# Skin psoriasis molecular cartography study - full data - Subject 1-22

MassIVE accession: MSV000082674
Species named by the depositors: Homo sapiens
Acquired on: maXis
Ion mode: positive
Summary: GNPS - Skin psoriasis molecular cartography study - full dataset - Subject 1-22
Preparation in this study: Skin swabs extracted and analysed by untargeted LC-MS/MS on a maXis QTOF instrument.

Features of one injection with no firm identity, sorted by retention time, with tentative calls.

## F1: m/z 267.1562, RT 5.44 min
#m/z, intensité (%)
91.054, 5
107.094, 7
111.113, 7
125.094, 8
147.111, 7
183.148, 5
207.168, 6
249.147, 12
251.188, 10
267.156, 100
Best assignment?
By mass alone: 147.111 C6H15N2O2+.

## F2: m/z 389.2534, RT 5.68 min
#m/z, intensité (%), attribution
125.094, 32, 
189.112, 11, C9H17O4+
201.147, 100, C11H21O3+
202.153, 18, 
227.126, 51, C12H19O4+
245.136, 80, C12H21O5+
371.241, 73, C20H35O6+ loss of H2O
372.240, 14, 
387.225, 22, 
389.249, 49, precursor
Identity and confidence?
Best ion formula, uncertain: C20H37O7+.

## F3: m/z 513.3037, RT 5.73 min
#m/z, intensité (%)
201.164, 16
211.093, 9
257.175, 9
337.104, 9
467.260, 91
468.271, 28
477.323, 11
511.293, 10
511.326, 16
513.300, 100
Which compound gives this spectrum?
Losses from the precursor: HCl to 477.323, C2H6O to 467.260.

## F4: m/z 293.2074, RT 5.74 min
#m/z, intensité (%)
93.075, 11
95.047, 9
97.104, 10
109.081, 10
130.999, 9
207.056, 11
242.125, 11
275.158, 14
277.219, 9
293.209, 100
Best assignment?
Best ion formula, uncertain: C16H30NaO3+. This ion alone may not settle the call.

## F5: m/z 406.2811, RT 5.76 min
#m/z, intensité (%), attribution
97.103, 9, 
125.095, 23, C8H13O+
189.113, 14, C12H15NO+•
201.149, 32, C11H21O3+
227.128, 33, 
228.130, 6, 
245.137, 33, C12H21O5+
337.102, 7, 
371.241, 100, C20H35O6+ loss of H2O + NH3
372.247, 18, 
Identity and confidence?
Best ion formula, uncertain: C20H40NO7+.

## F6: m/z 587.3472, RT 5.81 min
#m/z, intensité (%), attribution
109.102, 21, 
125.096, 27, C8H13O+
189.112, 41, C9H17O4+
227.128, 100, C12H19O4+
397.217, 30, 
399.236, 77, C21H35O7+
415.233, 44, C21H35O8+
551.325, 25, 
569.333, 87, C30H49O10+ loss of H2O
570.335, 24, 
What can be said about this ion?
Best ion formula, uncertain: C30H51O11+.

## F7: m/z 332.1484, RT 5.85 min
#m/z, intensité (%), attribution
105.035, 9, 
149.059, 100, C9H9O2+
149.105, 3, 
150.063, 10, 
151.090, 2, 
295.183, 3, 
315.119, 2, 
Annotation?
[M+NH4]+ of C18H18O5; best candidate, uncertain: Diethylene glycol dibenzoate, O=C(OCCOCCOC(=O)c1ccccc1)c1ccccc1. A better scan would help confirm this. (p = 0.69).
Structure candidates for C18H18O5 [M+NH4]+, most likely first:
- Diethylene glycol dibenzoate, O=C(OCCOCCOC(=O)c1ccccc1)c1ccccc1: 0.69
- something else: 0.31

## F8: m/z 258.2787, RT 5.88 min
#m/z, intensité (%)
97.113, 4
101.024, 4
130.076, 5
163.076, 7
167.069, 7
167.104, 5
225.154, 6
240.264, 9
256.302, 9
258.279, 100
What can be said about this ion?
Best ion formula, uncertain: C16H36NO+.

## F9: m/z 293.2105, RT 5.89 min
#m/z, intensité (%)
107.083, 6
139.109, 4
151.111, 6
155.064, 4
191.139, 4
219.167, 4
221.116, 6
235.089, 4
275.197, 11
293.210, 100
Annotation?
Best ion formula, uncertain: C18H29O3+.

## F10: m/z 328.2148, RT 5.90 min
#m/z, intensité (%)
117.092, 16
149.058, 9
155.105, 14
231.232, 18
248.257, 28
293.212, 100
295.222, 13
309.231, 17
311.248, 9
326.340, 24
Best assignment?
Losses from the precursor: SO3 to 248.257.

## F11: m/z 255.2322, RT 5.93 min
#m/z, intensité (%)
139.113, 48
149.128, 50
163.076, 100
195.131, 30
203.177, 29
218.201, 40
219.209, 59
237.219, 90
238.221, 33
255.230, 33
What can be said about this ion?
Best ion formula, uncertain: C16H31O2+. Some main peaks are unassigned, so the spectrum may be mixed.

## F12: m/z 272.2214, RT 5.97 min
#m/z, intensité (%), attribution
90.055, 100, C3H8NO2+
91.059, 5, 
135.116, 3, 
183.174, 6, C12H23O+ loss of C3H7NO2
191.090, 3, 
219.211, 4, 
237.217, 6, 
255.173, 3, 
255.227, 4, 
272.222, 59, precursor
Best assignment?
Best ion formula, uncertain: C15H30NO3+. A better scan would help confirm this. (p = 0.84)

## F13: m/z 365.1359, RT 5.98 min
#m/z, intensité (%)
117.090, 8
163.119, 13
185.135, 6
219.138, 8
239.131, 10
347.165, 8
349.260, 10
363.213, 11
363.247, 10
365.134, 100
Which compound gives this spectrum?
Best ion formula, uncertain: C20H22NaO5+. A better scan would help confirm this.

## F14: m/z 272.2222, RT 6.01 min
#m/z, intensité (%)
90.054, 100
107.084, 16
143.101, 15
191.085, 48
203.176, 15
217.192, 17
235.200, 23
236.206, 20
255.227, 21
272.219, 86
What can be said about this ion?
C15H30NO3+; most likely C15H29NO3 as [M+H]+. No structure assigned.

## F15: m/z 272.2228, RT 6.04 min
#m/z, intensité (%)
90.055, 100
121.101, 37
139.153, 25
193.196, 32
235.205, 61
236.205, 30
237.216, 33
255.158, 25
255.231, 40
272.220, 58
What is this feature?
Best ion formula, uncertain: C15H30NO3+.

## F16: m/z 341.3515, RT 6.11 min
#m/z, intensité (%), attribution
105.034, 21, 
121.100, 4, C9H13+
163.074, 52, 
209.153, 5, 
296.294, 97, C19H38NO+ loss of C2H7N
297.126, 4, 
297.295, 21, 
301.097, 4, 
323.253, 4, 
341.352, 100, precursor
Identity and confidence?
C21H45N2O+; most likely C21H44N2O as [M+H]+. No structure assigned. A better scan would help confirm this. (p = 0.91).
Structure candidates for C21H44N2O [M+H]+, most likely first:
- N-[3-(dimethylamino)propyl]hexadecanamide, CCCCCCCCCCCCCCCC(=O)NCCCN(C)C: 0.40
- N-[2-(dimethylamino)ethyl]heptadecanamide, CCCCCCCCCCCCCCCCC(=O)NCCN(C)C: 0.05
- something else: 0.55

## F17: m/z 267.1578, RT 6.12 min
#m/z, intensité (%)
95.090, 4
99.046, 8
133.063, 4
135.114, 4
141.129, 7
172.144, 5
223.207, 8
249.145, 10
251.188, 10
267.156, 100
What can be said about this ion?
Losses from the precursor: H2O to 249.145, C5H8O4 to 135.114.

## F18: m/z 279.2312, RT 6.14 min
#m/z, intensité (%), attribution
81.071, 11, 
95.085, 36, C7H11+
107.085, 7, C8H11+
109.102, 18, C8H13+
123.117, 15, C9H15+
137.133, 19, C10H17+
195.137, 8, C12H19O2+ loss of C6H12
209.153, 15, C13H21O2+ loss of C5H10
261.220, 7, C18H29O+ loss of H2O
279.232, 100, precursor
Best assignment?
Composition C18H31O2+; not identified further. (p = 1.00)

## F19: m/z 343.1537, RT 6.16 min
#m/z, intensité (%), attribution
105.033, 35, C7H5O+
163.074, 100, C10H11O2+
164.078, 10, 
296.293, 11, 
297.303, 4, 
327.081, 3, 
341.262, 6, 
341.352, 16, 
Identity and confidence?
Tentatively Di(propylene glycol) dibenzoate, CC(COCC(C)OC(=O)c1ccccc1)OC(=O)c1ccccc1 or a related isomer (C20H22O5, [M+H]+). A better scan would help confirm this. (p = 0.66).
Structure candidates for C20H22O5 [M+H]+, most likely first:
- Di(propylene glycol) dibenzoate, CC(COCC(C)OC(=O)c1ccccc1)OC(=O)c1ccccc1: 0.33
- 2-(2-benzoyloxypropoxy)propyl benzoate, CC(COC(=O)c1ccccc1)OCC(C)OC(=O)c1ccccc1: 0.15
- 3-(3-benzoyloxypropoxy)propyl benzoate, O=C(OCCCOCCCOC(=O)c1ccccc1)c1ccccc1: 0.08
- 3-(2-benzoyloxypropoxy)propyl benzoate, CC(COCCCOC(=O)c1ccccc1)OC(=O)c1ccccc1: 0.04
- something else: 0.40

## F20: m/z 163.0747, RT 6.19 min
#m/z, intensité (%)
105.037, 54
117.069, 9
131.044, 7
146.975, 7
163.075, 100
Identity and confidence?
Composition C10H11O2+; not identified further. Possibly formed in the source.

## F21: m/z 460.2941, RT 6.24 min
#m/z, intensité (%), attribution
133.086, 8, C6H13O3+
177.113, 4, 
195.121, 14, 
257.250, 5, 
363.309, 100, C20H43O5+ loss of H3NO3S
364.311, 18, 
377.323, 5, 
380.334, 28, 
381.345, 6, 
458.287, 4, 
What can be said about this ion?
Tentatively CCCCCCCCCCCCOCCOCCOCCOCCOS(=O)(=O)O or a related isomer (C20H42O8S, [M+NH4]+). Class: Organic sulfuric acids and derivatives. (p = 0.61).
Structure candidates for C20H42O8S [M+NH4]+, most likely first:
- CCCCCCCCCCCCOCCOCCOCCOCCOS(=O)(=O)O: 0.61
- something else: 0.39

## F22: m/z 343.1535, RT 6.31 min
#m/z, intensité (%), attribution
105.033, 14, C7H5O+
163.075, 100, C10H11O2+
164.078, 12, 
Which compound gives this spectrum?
[M+H]+ of C20H22O5; best candidate, uncertain: Di(propylene glycol) dibenzoate, CC(COCC(C)OC(=O)c1ccccc1)OC(=O)c1ccccc1. Class: Benzene and substituted derivatives. (p = 0.61).
Structure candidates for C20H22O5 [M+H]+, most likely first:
- Di(propylene glycol) dibenzoate, CC(COCC(C)OC(=O)c1ccccc1)OC(=O)c1ccccc1: 0.61
- 2-(2-benzoyloxypropoxy)propyl benzoate, CC(COC(=O)c1ccccc1)OCC(C)OC(=O)c1ccccc1: 0.11
- 3-(3-benzoyloxypropoxy)propyl benzoate, O=C(OCCCOCCCOC(=O)c1ccccc1)c1ccccc1: 0.10
- 2-(1-benzoyloxypropan-2-yloxy)propyl benzoate, CC(COC(=O)c1ccccc1)OC(C)COC(=O)c1ccccc1: 0.09
- something else: 0.09

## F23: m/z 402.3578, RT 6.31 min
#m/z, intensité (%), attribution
163.074, 8, 
283.262, 100, C18H35O2+
284.266, 20, 
285.272, 2, 
400.342, 8, 
402.357, 77, precursor
Identity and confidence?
Tentatively 2-hexadecanoyloxyethyl-bis(2-hydroxyethyl)-methylazanium, CCCCCCCCCCCCCCCC(=O)OCC[N+](C)(CCO)CCO or a related isomer (C23H48NO4, [M]+). (p = 0.70).
Structure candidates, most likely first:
- 2-hexadecanoyloxyethyl-bis(2-hydroxyethyl)-methylazanium, CCCCCCCCCCCCCCCC(=O)OCC[N+](C)(CCO)CCO as [M]+: 0.70
- 2-[2-[2-(methylamino)ethoxy]ethoxy]ethyl hexadecanoate, CCCCCCCCCCCCCCCC(=O)OCCOCCOCCNC as [M+H]+: 0.03
- something else: 0.27

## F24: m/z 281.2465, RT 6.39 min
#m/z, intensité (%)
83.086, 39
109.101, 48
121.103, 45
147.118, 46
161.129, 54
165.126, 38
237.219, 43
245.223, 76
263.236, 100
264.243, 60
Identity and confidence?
Composition C18H33O2+; not identified further.

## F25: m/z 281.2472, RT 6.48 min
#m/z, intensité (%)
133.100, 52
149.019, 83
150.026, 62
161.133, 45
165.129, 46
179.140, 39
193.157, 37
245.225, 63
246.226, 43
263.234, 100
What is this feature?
Composition C18H33O2+; not identified further. A better scan would help confirm this.

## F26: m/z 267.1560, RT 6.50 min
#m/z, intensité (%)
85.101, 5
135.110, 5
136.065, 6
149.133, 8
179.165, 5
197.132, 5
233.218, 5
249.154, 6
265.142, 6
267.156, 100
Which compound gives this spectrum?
By mass alone: 85.101 C6H13+.

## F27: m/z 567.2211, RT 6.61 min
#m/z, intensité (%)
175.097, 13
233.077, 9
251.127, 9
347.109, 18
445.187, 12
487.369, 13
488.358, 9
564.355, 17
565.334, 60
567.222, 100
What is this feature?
Best ion formula, uncertain: C29H36NaO10+. A better scan would help confirm this.

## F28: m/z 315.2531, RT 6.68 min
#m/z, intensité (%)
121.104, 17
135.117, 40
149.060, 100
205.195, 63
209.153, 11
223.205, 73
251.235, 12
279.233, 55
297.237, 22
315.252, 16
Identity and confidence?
Composition C18H35O4+; not identified further.

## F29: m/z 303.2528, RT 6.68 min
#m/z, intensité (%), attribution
95.085, 33, C7H11+
109.101, 23, C8H13+
111.116, 12, C8H15+
123.117, 13, C9H15+
125.131, 11, C9H17+
137.131, 24, C10H17+
193.189, 13, 
211.206, 32, C14H27O+ loss of C3H8O3
285.243, 100, C17H33O3+ loss of H2O
286.242, 32, 
What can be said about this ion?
A weak lead: MG 14:0, C17H34O4, [M+H]+. (p = 0.58)

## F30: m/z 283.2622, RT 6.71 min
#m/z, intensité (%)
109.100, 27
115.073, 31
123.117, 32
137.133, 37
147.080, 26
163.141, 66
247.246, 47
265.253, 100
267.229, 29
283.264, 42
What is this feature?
Composition C18H35O2+; not identified further. Possibly formed in the source.
